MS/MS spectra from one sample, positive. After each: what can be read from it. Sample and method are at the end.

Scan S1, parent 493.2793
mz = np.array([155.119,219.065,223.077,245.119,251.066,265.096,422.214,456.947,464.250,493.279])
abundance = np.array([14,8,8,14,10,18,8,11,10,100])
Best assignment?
Ion formula C28H37N4O4+; adduct and structure open. A better scan would help confirm this. Eluted at 2.4 min.

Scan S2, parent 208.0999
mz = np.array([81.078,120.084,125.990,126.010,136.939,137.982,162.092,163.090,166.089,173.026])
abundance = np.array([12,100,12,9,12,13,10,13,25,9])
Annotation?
Likely formula C8H17NO3S ([M+H]+, ion C8H18NO3S+). (p = 0.70). Eluted at 2.5 min.
Peak assignments: m/z 120.084 C5H14NS+ (C3H4O3 lost); m/z 166.089 C6H16NO2S+ (C2H2O lost)

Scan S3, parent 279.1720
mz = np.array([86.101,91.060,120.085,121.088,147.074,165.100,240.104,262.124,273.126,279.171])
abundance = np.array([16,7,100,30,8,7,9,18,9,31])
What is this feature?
Likely formula C15H22N2O3 ([M+H]+, ion C15H23N2O3+). Much of the strong signal is not assigned to this ion. Eluted at 2.5 min.

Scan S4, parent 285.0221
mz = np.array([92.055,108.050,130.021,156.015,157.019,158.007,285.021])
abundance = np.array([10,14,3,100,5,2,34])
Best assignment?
Ion formula C10H10ClN4O2S+; adduct and structure open. A better scan would help confirm this. Much of the strong signal is not assigned to this ion. Eluted at 2.5 min.

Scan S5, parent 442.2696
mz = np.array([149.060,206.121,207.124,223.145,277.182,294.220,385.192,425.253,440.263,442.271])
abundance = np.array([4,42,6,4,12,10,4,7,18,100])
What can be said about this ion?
Best ion formula, uncertain: C25H36N3O4+. A better scan would help confirm this. Eluted at 2.6 min.

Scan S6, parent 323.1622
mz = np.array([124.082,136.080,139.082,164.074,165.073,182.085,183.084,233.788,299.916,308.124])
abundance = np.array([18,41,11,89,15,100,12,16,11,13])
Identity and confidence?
Best ion formula, uncertain: C16H23N2O5+. A better scan would help confirm this. Much of the strong signal is not assigned to this ion. Eluted at 2.6 min.

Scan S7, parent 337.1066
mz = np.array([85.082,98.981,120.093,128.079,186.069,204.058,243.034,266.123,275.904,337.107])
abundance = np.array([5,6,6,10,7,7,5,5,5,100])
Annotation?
Best ion formula, uncertain: C18H18NaO5+. Another ion of the same compound would help confirm this. Eluted at 2.7 min.

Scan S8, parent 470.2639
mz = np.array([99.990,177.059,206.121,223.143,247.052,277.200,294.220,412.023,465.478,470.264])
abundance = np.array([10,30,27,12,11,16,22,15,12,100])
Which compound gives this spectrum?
Ion formula C26H36N3O5+; adduct and structure open. A better scan would help confirm this. Eluted at 2.7 min.

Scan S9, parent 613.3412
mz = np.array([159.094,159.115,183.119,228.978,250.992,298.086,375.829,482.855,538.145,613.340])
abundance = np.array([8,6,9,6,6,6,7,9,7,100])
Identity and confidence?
Best ion formula, uncertain: C26H54NaO14+. Another ion of the same compound would help confirm this. Eluted at 2.8 min.

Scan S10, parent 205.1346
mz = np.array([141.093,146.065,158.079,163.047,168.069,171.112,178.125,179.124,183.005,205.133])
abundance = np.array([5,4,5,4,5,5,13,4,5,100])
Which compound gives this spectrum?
Best ion formula, uncertain: C12H17N2O+. A better scan would help confirm this. Eluted at 3.0 min.

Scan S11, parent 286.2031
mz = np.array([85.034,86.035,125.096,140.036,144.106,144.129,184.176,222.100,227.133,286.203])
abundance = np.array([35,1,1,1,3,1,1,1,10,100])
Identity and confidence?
Ion formula C15H28NO4+; adduct and structure open. A better scan would help confirm this. Eluted at 3.1 min.

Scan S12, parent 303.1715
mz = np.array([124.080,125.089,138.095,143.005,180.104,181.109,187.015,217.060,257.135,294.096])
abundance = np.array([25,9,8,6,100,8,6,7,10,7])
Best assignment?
Best ion formula, uncertain: C17H23N2O3+. Eluted at 3.2 min.

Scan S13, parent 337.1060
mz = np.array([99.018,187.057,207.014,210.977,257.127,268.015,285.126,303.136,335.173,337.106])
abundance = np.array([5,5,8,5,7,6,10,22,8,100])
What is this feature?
Best ion formula, uncertain: C18H18NaO5+. Another ion of the same compound would help confirm this. Eluted at 3.3 min.

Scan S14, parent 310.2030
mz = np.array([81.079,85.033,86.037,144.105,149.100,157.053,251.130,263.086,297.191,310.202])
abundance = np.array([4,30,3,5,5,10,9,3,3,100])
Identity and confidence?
Best ion formula, uncertain: C17H28NO4+. Eluted at 3.4 min.

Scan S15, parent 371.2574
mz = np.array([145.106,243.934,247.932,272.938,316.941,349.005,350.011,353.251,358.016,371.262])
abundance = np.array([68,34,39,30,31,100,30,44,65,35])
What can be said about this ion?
Best ion formula, uncertain: C24H35O3+. Much of the strong signal is not assigned to this ion. Eluted at 3.6 min.

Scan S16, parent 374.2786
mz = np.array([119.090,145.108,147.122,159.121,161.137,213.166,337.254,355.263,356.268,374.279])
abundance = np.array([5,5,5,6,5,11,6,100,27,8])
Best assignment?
By mass alone: 145.108 C5H13N4O+. Formula candidates: C22H36N3O2+, score 0.40. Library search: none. Eluted at 3.9 min.

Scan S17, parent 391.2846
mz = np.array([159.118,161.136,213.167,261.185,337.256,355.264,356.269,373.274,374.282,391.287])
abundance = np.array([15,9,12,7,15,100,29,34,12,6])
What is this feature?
[M+H-H2O]+ of C24H40O5; probably cholic acid, CC(CCC(=O)O)C1CCC2C3C(O)CC4CC(O)CCC4(C)C3CC(O)C12C or a near isomer. (p = 0.73). Eluted at 4.0 min.
Ranked candidates: 0.35 cholic acid, CC(CCC(=O)O)C1CCC2C3C(O)CC4CC(O)CCC4(C)C3CC(O)C12C as [M+H-H2O]+; 0.04 CC(CCC(=O)O)C1CCC2C3CCC4CC(O)CCC4(C)C34OC4CC12C as [M+H]+; 0.04 3beta-Hydroxy-11-oxo-5beta-cholan-24-oic Acid, CC(CCC(=O)O)C1CCC2C3CCC4CC(O)CCC4(C)C3C(=O)CC12C as [M+H]+; 0.04 CC(CCC(=O)O)C1CCC2C3C(O)CC4CC(O)CCC4(C)C3C(O)CC12C as [M+H-H2O]+; 0.04 3alpha,12alpha,15alpha-Trihydroxy-5beta-cholan-24-oic Acid, CC(CCC(=O)O)C1CC(O)C2C3CCC4CC(O)CCC4(C)C3CC(O)C12C as [M+H-H2O]+; 0.49 none of these
Peak assignments: m/z 261.185 C17H25O2+; m/z 355.264 C24H35O2+ (2 H2O lost); m/z 373.274 C24H37O3+ (H2O lost); m/z 391.287 C24H39O4+ (precursor)

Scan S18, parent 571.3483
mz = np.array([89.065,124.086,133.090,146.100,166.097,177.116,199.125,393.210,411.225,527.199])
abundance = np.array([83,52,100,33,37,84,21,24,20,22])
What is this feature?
Best ion formula, uncertain: C30H51O10+. A better scan would help confirm this. Much of the strong signal is not assigned to this ion. Eluted at 4.0 min.

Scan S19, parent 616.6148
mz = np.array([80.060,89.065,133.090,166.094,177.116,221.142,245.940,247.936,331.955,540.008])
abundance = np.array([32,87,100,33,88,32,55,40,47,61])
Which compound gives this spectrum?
Reads as inorganic or metal-containing ion. A better scan would help confirm this. (p = 0.77). Eluted at 4.1 min.

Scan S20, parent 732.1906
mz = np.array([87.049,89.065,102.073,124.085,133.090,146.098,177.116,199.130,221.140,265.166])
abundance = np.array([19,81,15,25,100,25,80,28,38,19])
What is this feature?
Best ion formula, uncertain: C37H34NO15+. A better scan would help confirm this. Much of the strong signal is not assigned to this ion. Eluted at 4.2 min.

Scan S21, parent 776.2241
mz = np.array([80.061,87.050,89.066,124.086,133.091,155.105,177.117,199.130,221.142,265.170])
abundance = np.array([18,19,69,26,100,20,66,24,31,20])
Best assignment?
Best ion formula, uncertain: C32H42NO21+. A better scan would help confirm this. Much of the strong signal is not assigned to this ion. Eluted at 4.2 min.

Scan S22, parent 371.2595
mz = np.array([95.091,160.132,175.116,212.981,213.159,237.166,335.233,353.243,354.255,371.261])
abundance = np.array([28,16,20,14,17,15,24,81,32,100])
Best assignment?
Best ion formula, uncertain: C24H35O3+. Much of the strong signal is not assigned to this ion. Eluted at 4.2 min.

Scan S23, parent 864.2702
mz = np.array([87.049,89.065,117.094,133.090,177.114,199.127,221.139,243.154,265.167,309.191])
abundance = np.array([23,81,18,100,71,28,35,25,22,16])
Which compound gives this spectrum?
Formula: undetermined. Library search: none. Eluted at 4.3 min.

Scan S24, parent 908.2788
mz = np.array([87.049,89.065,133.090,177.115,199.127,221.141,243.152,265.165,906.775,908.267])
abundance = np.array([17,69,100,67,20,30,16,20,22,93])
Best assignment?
Formula: undetermined. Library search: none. Eluted at 4.3 min.

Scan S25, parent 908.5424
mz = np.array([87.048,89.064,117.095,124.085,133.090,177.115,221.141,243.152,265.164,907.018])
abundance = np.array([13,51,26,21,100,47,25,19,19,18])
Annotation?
Best ion formula, uncertain: C48H78NO15+. A better scan would help confirm this. (p = 0.77). Eluted at 4.3 min.
Peak assignments: m/z 265.164 C12H25O6+

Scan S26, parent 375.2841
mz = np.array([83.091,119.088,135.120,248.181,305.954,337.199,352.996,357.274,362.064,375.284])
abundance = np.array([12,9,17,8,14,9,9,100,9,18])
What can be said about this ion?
Losses from the precursor: H2O to 357.274. Formula candidates: C19H39N2O5+, score 0.52. The first would be C19H38N2O5 as [M+H]+. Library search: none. Eluted at 4.4 min.

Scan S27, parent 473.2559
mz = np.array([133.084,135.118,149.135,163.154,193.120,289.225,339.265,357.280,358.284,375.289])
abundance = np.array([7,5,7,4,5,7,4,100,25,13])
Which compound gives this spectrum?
Likely formula C24H40O7S ([M+H]+, ion C24H41O7S+). A better scan would help confirm this. (p = 0.75). Eluted at 4.4 min.
Ranked candidates for C24H40O7S [M+H]+: 0.09 Chenodeoxycholic acid sulfate, CC(CCC(=O)O)C1CCC2C3C(OS(=O)(=O)O)CC4CC(O)CCC4(C)C3CCC12C; 0.06 Ursodeoxycholic acid 3-sulfate, CC(CCC(=O)O)C1CCC2C3C(O)CC4CC(OS(=O)(=O)O)CCC4(C)C3CCC12C; 0.85 none of these
Peak assignments: m/z 357.280 C21H41O2S+; m/z 375.289 C24H39O3+ (H2O4S lost)

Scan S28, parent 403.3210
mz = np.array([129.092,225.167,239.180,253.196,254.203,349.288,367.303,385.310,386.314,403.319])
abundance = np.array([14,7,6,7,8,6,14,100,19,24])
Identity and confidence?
Ion formula C26H43O3+; adduct and structure open. A better scan would help confirm this. (p = 0.94). Eluted at 4.4 min.
Peak assignments: m/z 129.092 C7H13O2+; m/z 349.288 C26H37+ (3 H2O lost); m/z 385.310 C26H41O2+ (H2O lost); m/z 403.319 C26H43O3+ (precursor)

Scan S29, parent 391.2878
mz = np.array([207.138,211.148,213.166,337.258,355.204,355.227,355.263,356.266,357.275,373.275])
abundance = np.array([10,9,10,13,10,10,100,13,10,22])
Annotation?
Ion formula C24H39O4+; adduct and structure open. A better scan would help confirm this. (p = 0.93). Eluted at 4.5 min.
Peak assignments: m/z 207.138 C13H19O2+; m/z 211.148 C16H19+; m/z 213.166 C16H21+; m/z 355.263 C24H35O2+ (2 H2O lost); m/z 373.275 C24H37O3+ (H2O lost)

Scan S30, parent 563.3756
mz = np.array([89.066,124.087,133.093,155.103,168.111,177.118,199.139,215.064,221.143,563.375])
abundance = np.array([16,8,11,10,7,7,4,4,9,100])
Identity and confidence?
Ion formula C27H56NaO10+; adduct and structure open. Another ion of the same compound would help confirm this. Eluted at 4.6 min.

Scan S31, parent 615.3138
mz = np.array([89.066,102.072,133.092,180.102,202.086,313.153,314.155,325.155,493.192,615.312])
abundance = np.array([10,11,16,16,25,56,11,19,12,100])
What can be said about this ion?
Best ion formula, uncertain: C33H44N4NaO6+. (p = 0.68). Eluted at 4.7 min.
Ranked candidates for C33H44N4O6 [M+Na]+: 0.46 Urobilinogen, CCC1=C(C)C(Cc2[nH]c(Cc3[nH]c(CC4NC(=O)C(C)=C4CC)c(C)c3CCC(=O)O)c(CCC(=O)O)c2C)NC1=O; 0.54 none of these
Peak assignments: m/z 180.102 C10H14NO2+; m/z 202.086 C12H12NO2+; m/z 615.312 C33H44N4NaO6+ (precursor)

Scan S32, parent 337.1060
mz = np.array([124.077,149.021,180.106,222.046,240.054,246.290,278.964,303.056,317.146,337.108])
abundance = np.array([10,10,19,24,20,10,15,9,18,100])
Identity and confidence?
Ion formula C18H18NaO5+; adduct and structure open. Another ion of the same compound would help confirm this. Eluted at 4.7 min.

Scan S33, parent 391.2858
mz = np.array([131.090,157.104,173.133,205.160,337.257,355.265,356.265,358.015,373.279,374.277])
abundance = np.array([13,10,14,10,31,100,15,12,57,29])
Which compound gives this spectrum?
Ion formula C24H39O4+; adduct and structure open. Eluted at 4.9 min.

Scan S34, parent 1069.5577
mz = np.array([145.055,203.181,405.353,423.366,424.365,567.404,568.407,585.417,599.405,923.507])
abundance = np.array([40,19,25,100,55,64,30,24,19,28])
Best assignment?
Ion formula C54H85O21+; adduct and structure open. Eluted at 4.9 min.

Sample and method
Species: Homo sapiens
Acquired on: impact
Extract: ethanol-water (9:1)
Method: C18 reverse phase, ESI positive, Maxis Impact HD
Time: day 18
Material: feces
Clinical group: healthy
Study: Malawi Legume Study
